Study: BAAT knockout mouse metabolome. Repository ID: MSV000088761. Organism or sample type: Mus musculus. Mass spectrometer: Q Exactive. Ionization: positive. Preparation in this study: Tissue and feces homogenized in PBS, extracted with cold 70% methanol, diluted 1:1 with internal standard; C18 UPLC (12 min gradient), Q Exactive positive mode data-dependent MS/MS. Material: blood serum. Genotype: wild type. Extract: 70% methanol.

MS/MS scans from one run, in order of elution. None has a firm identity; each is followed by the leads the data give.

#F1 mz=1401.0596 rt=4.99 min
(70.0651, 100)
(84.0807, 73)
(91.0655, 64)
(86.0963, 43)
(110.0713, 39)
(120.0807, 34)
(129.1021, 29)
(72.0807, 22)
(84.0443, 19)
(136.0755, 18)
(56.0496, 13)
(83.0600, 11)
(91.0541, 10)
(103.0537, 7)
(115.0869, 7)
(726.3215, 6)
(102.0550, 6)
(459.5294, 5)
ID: Low-mass fragments fit 136.0755 C8H10NO+, 129.1021 C6H13N2O+, 120.0807 C8H10N+, 115.0869 C5H11N2O+, 110.0713 C5H8N3+, 103.0537 C8H7+, 102.0550 C4H8NO2+, 91.0541 C7H7+, 86.0963 C5H12N+, 84.0807 C5H10N+, 84.0443 C4H6NO+, 83.0600 C4H7N2+, 72.0807 C4H10N+, 70.0651 C4H8N+, 56.0496 C3H6N+. Often a marker: 136.0755 (tyrosine immonium), 120.0807 (phenylalanine immonium), 110.0713 (histidine immonium); isomers are possible. No formula scored well. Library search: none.

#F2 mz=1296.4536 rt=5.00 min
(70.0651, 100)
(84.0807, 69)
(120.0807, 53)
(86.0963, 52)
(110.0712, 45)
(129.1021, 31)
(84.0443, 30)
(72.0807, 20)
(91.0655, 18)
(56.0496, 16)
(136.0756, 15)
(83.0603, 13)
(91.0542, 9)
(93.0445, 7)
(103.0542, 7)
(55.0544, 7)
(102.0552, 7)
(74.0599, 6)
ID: Low-mass fragments fit 136.0756 C8H10NO+, 129.1021 C6H13N2O+, 120.0807 C8H10N+, 110.0712 C5H8N3+, 103.0542 C8H7+, 102.0552 C4H8NO2+, 93.0445 C5H5N2+, 91.0542 C7H7+, 86.0963 C5H12N+, 84.0807 C5H10N+, 84.0443 C4H6NO+, 83.0603 C4H7N2+, 74.0599 C3H8NO+, 72.0807 C4H10N+, 70.0651 C4H8N+, 56.0496 C3H6N+, 55.0544 C4H7+. Often a marker: 136.0756 (tyrosine immonium), 120.0807 (phenylalanine immonium), 110.0712 (histidine immonium); isomers are possible. No formula scored well. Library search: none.

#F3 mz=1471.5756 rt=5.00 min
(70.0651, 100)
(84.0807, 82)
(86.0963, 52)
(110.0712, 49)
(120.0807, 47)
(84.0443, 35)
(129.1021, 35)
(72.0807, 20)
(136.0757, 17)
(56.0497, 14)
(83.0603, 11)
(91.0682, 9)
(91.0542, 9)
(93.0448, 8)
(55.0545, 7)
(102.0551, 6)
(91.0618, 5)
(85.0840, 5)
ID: Low-mass fragments fit 136.0757 C8H10NO+, 129.1021 C6H13N2O+, 120.0807 C8H10N+, 110.0712 C5H8N3+, 102.0551 C4H8NO2+, 93.0448 C5H5N2+, 91.0542 C7H7+, 86.0963 C5H12N+, 84.0807 C5H10N+, 84.0443 C4H6NO+, 83.0603 C4H7N2+, 72.0807 C4H10N+, 70.0651 C4H8N+, 56.0497 C3H6N+, 55.0545 C4H7+. Often a marker: 136.0757 (tyrosine immonium), 120.0807 (phenylalanine immonium), 110.0712 (histidine immonium); isomers are possible. No formula scored well. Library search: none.

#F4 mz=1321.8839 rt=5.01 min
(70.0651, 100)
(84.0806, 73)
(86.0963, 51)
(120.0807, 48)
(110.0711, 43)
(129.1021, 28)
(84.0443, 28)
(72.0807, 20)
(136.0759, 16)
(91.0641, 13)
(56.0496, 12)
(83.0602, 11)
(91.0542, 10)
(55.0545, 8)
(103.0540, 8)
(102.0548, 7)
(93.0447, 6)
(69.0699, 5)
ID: Low-mass fragments fit 136.0759 C8H10NO+, 129.1021 C6H13N2O+, 120.0807 C8H10N+, 110.0711 C5H8N3+, 103.0540 C8H7+, 102.0548 C4H8NO2+, 93.0447 C5H5N2+, 91.0542 C7H7+, 86.0963 C5H12N+, 84.0806 C5H10N+, 84.0443 C4H6NO+, 83.0602 C4H7N2+, 72.0807 C4H10N+, 70.0651 C4H8N+, 69.0699 C5H9+, 56.0496 C3H6N+, 55.0545 C4H7+. Often a marker: 136.0759 (tyrosine immonium), 120.0807 (phenylalanine immonium), 110.0711 (histidine immonium); isomers are possible. No formula scored well. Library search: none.

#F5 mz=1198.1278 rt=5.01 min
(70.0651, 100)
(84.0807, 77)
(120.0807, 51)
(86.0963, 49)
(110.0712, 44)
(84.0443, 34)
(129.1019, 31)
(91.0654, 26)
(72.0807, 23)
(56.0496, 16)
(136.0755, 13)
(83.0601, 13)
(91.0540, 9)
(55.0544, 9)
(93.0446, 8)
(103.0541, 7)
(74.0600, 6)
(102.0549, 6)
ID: Low-mass fragments fit 136.0755 C8H10NO+, 129.1019 C6H13N2O+, 120.0807 C8H10N+, 110.0712 C5H8N3+, 103.0541 C8H7+, 102.0549 C4H8NO2+, 93.0446 C5H5N2+, 91.0540 C7H7+, 86.0963 C5H12N+, 84.0807 C5H10N+, 84.0443 C4H6NO+, 83.0601 C4H7N2+, 74.0600 C3H8NO+, 72.0807 C4H10N+, 70.0651 C4H8N+, 56.0496 C3H6N+, 55.0544 C4H7+. Often a marker: 120.0807 (phenylalanine immonium), 110.0712 (histidine immonium), 86.0963 (leucine or isoleucine immonium); isomers are possible. No formula scored well. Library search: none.

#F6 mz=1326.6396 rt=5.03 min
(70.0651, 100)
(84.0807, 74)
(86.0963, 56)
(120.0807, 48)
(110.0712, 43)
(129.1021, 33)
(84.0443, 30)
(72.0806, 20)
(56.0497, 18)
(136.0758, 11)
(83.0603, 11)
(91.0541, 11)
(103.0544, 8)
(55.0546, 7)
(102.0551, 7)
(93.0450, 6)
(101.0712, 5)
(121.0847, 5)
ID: Low-mass fragments fit 136.0758 C8H10NO+, 129.1021 C6H13N2O+, 120.0807 C8H10N+, 110.0712 C5H8N3+, 103.0544 C8H7+, 102.0551 C4H8NO2+, 101.0712 C4H9N2O+, 93.0450 C5H5N2+, 91.0541 C7H7+, 86.0963 C5H12N+, 84.0807 C5H10N+, 84.0443 C4H6NO+, 83.0603 C4H7N2+, 72.0806 C4H10N+, 70.0651 C4H8N+, 56.0497 C3H6N+, 55.0546 C4H7+. Often a marker: 120.0807 (phenylalanine immonium), 110.0712 (histidine immonium), 86.0963 (leucine or isoleucine immonium); isomers are possible. No formula scored well. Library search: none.

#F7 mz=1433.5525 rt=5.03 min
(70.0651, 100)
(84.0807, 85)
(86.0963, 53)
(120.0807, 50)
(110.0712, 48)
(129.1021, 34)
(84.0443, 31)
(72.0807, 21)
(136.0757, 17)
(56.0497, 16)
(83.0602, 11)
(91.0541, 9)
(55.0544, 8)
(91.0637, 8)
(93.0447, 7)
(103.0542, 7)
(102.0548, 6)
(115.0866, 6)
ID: Low-mass fragments fit 136.0757 C8H10NO+, 129.1021 C6H13N2O+, 120.0807 C8H10N+, 115.0866 C5H11N2O+, 110.0712 C5H8N3+, 103.0542 C8H7+, 102.0548 C4H8NO2+, 93.0447 C5H5N2+, 91.0541 C7H7+, 86.0963 C5H12N+, 84.0807 C5H10N+, 84.0443 C4H6NO+, 83.0602 C4H7N2+, 72.0807 C4H10N+, 70.0651 C4H8N+, 56.0497 C3H6N+, 55.0544 C4H7+. Often a marker: 136.0757 (tyrosine immonium), 120.0807 (phenylalanine immonium), 110.0712 (histidine immonium); isomers are possible. No formula scored well. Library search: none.

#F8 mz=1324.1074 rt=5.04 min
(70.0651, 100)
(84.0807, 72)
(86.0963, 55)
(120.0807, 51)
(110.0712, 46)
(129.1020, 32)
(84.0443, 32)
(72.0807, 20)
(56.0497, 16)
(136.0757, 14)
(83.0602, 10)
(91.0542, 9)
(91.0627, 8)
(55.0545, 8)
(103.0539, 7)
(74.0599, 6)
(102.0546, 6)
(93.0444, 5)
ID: Low-mass fragments fit 136.0757 C8H10NO+, 129.1020 C6H13N2O+, 120.0807 C8H10N+, 110.0712 C5H8N3+, 103.0539 C8H7+, 102.0546 C4H8NO2+, 93.0444 C5H5N2+, 91.0542 C7H7+, 86.0963 C5H12N+, 84.0807 C5H10N+, 84.0443 C4H6NO+, 83.0602 C4H7N2+, 74.0599 C3H8NO+, 72.0807 C4H10N+, 70.0651 C4H8N+, 56.0497 C3H6N+, 55.0545 C4H7+. Often a marker: 120.0807 (phenylalanine immonium), 110.0712 (histidine immonium), 86.0963 (leucine or isoleucine immonium); isomers are possible. No formula scored well. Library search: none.
